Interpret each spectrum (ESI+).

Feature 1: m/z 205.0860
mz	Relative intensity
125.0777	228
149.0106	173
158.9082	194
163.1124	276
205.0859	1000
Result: Best ion formula, uncertain: C12H13O3+. It comes off at 1726 s.

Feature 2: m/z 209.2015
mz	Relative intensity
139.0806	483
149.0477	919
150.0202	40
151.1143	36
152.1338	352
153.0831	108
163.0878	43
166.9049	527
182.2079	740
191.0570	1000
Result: Ion formula C13H25N2+; adduct and structure open. A better scan would help confirm this. Much of the strong signal is not assigned to this ion. It comes off at 1729 s.

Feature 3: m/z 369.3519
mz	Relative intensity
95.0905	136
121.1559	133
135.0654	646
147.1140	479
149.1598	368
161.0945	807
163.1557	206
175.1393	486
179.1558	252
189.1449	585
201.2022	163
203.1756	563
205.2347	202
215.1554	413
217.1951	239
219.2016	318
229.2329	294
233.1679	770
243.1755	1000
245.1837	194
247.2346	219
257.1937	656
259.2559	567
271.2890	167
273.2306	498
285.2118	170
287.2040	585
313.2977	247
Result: Ion formula C27H45+; adduct and structure open. A better scan would help confirm this. Much of the strong signal is not assigned to this ion. It comes off at 1744 s.

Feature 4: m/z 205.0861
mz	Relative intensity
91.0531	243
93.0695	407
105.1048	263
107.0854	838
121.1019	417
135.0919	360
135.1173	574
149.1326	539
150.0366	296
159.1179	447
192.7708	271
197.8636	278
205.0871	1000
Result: Best ion formula, uncertain: C12H13O3+. It comes off at 1744 s.

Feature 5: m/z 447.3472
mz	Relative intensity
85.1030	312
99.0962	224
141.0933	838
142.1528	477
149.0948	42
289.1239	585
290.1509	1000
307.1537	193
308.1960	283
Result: Likely formula C28H46O4 ([M+H]+, ion C28H47O4+). Much of the strong signal is not assigned to this ion. It comes off at 1750 s.

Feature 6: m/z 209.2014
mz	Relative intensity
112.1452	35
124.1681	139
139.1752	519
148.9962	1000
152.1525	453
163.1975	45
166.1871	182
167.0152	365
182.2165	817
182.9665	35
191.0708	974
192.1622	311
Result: Ion formula C13H25N2+; adduct and structure open. A better scan would help confirm this. Much of the strong signal is not assigned to this ion. It comes off at 1750 s.

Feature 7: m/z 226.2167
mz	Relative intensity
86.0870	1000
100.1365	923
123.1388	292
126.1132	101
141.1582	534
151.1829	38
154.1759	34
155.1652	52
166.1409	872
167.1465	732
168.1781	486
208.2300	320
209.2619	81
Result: Best ion formula, uncertain: C14H28NO+. A better scan would help confirm this. Much of the strong signal is not assigned to this ion. It comes off at 1752 s.

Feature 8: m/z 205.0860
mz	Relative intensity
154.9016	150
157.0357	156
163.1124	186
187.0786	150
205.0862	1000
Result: Best ion formula, uncertain: C12H13O3+. It comes off at 1752 s.

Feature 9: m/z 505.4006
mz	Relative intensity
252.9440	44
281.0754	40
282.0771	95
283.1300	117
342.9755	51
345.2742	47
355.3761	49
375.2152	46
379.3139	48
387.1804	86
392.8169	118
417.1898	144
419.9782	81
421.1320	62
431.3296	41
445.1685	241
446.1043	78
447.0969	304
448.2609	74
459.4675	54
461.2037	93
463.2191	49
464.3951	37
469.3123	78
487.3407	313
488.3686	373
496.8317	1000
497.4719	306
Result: Best ion formula, uncertain: C30H53N2O4+. A better scan would help confirm this. Much of the strong signal is not assigned to this ion. It comes off at 1758 s.

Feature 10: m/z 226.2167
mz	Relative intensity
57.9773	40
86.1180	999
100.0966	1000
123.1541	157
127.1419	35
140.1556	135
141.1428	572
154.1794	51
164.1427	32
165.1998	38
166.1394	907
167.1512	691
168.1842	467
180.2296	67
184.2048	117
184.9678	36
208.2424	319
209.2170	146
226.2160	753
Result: Best ion formula, uncertain: C14H28NO+. A better scan would help confirm this. Much of the strong signal is not assigned to this ion. It comes off at 1761 s.

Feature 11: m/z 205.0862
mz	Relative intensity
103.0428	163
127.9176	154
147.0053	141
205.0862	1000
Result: Best ion formula, uncertain: C12H13O3+. It comes off at 1762 s.

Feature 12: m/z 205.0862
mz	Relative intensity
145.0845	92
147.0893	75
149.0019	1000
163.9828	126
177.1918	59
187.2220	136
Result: Best ion formula, uncertain: C12H13O3+. A better scan would help confirm this. Much of the strong signal is not assigned to this ion. It comes off at 1763 s.

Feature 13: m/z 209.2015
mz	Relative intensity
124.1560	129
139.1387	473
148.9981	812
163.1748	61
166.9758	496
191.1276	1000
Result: Ion formula C13H25N2+; adduct and structure open. A better scan would help confirm this. Much of the strong signal is not assigned to this ion. It comes off at 1769 s.

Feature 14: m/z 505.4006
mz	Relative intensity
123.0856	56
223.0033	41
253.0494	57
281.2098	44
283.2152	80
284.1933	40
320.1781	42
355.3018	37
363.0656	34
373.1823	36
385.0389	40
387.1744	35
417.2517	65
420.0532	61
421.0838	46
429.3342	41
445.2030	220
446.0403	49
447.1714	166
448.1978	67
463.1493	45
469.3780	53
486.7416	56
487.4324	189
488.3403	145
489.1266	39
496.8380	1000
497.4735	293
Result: Best ion formula, uncertain: C30H53N2O4+. A better scan would help confirm this. Much of the strong signal is not assigned to this ion. It comes off at 1770 s.

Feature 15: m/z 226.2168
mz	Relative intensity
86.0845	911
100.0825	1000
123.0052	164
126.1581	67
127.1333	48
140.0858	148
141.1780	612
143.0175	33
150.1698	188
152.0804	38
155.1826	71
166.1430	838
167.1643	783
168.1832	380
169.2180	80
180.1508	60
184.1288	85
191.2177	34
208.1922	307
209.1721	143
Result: Best ion formula, uncertain: C14H28NO+. A better scan would help confirm this. Much of the strong signal is not assigned to this ion. It comes off at 1771 s.

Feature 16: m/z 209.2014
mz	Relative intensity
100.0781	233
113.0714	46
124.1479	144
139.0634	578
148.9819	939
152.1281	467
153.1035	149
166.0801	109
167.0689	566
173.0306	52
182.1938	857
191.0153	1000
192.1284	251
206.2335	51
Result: Ion formula C13H25N2+; adduct and structure open. A better scan would help confirm this. Much of the strong signal is not assigned to this ion. It comes off at 1779 s.

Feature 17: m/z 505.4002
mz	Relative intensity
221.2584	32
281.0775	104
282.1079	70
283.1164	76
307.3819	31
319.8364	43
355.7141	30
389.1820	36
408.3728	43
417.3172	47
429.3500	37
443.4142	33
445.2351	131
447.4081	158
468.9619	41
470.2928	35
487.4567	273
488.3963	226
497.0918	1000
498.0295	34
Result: Best ion formula, uncertain: C30H53N2O4+. A better scan would help confirm this. Much of the strong signal is not assigned to this ion. It comes off at 1780 s.

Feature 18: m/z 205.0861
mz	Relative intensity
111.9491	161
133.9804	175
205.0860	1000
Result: Best ion formula, uncertain: C12H13O3+. A better scan would help confirm this. It comes off at 1781 s.

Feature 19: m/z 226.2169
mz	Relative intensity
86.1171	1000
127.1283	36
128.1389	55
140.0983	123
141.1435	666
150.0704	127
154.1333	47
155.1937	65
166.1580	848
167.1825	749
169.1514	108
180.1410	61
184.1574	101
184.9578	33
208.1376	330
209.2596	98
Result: Best ion formula, uncertain: C14H28NO+. A better scan would help confirm this. Much of the strong signal is not assigned to this ion. It comes off at 1782 s.

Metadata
MS platform: LTQ Velos ETD
Sample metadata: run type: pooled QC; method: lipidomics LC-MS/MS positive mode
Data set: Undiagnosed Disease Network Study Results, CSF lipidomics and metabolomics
